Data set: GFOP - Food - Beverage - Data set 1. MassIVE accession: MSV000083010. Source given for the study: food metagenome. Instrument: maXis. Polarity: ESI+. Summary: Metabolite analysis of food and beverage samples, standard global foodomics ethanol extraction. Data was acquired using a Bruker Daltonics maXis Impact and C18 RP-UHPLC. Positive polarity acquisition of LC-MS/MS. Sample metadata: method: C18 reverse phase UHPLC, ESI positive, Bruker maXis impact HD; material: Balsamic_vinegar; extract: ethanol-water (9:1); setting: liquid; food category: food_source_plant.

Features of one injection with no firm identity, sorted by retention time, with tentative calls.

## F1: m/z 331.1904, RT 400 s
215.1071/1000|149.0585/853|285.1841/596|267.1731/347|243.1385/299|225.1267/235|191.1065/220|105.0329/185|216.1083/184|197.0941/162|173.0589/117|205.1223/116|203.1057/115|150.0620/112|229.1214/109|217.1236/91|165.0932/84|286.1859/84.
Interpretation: Ion formula C20H27O4+; adduct and structure open. Estimated probability 1.00.
Peak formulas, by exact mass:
- 105.0329 C7H5O+
- 149.0585 C9H9O2+
- 173.0589 C11H9O2+
- 191.1065 C12H15O2+
- 203.1057 C13H15O2+
- 205.1223 C13H17O2+
- 225.1267 C16H17O+
- 229.1214 C15H17O2+
- 267.1731 C19H23O+ (loss of CH2O2 + H2O)
- 285.1841 C19H25O2+ (loss of CH2O2)

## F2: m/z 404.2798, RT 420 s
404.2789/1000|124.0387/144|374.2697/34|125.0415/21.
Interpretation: Ion formula probably C24H38NO4+. Estimated probability 0.55.
Peak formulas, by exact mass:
- 124.0387 C6H6NO2+
- 404.2789 C24H38NO4+ precursor

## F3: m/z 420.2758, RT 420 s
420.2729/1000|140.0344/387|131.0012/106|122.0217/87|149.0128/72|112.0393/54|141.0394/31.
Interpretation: Fragments with one fitting formula: 140.0344 C6H6NO3+, 112.0393 C5H6NO2+.
